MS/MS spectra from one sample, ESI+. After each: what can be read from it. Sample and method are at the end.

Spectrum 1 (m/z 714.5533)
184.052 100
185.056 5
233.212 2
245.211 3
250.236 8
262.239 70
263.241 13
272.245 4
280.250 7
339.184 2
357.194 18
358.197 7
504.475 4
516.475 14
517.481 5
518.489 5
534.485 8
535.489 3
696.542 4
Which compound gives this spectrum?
Likely the lipid HexCer 34:2;O3 (C40H75NO9, [M+H]+). Elutes at 9.0 min.
Peak formulas, by exact mass: 184.052 C12H8O2+•; 262.239 C14H32NO3+; 357.194 C21H27NO4+•; 517.481 C31H65O5+

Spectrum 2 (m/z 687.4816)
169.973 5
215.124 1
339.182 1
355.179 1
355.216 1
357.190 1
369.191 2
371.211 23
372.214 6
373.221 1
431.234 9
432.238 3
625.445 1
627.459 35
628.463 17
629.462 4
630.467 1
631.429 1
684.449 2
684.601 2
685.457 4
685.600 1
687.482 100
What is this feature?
Tentative composition C39H68NaO8+. Elutes at 9.1 min.

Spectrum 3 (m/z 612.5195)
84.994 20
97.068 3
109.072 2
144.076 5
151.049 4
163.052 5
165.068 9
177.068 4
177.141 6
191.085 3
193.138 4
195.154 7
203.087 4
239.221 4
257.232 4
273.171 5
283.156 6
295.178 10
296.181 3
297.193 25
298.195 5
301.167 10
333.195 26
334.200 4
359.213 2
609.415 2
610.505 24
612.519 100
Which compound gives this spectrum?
Low-mass fragments fit 144.076 C5H10N3O2+. Elutes at 9.1 min.

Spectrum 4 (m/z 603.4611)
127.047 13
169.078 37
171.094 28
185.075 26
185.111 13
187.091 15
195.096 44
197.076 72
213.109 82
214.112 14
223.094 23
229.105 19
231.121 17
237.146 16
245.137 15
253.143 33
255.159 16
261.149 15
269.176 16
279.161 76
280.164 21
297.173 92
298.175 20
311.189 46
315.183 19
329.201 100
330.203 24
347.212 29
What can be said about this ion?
Unassigned. Elutes at 9.2 min.

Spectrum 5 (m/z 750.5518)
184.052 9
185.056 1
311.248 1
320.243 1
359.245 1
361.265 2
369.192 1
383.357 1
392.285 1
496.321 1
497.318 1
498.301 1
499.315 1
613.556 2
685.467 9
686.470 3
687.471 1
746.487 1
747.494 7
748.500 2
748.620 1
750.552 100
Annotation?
Tentative composition C41H77NNaO9+. This ion alone may not settle the call. Elutes at 9.3 min.

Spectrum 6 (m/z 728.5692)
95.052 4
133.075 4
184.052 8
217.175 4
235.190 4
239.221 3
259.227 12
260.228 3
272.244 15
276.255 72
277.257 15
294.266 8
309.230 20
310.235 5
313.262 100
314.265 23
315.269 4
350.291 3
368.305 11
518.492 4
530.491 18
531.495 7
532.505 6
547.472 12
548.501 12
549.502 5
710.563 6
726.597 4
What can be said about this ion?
Tentative composition C41H78NO9+. Elutes at 9.3 min.

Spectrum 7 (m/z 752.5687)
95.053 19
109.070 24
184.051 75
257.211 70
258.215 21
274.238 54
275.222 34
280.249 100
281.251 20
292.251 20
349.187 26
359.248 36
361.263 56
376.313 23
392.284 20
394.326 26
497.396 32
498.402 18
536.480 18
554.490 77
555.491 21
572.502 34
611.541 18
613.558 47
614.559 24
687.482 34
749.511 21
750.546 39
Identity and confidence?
Tentative composition C43H78NO9+. Elutes at 9.4 min.

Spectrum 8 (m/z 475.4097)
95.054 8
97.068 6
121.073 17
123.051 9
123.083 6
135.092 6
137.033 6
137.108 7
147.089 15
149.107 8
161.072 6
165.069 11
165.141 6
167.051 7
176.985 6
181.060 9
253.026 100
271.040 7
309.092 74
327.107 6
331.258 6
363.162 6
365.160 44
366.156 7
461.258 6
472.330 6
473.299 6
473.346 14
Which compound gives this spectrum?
Low-mass fragments fit 149.107 C9H13N2+, 135.092 C8H11N2+. Elutes at 9.4 min.

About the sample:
Organism: Lobophytum sp.
Acquired on: maXis
Sample metadata: material: soft coral extract
Project: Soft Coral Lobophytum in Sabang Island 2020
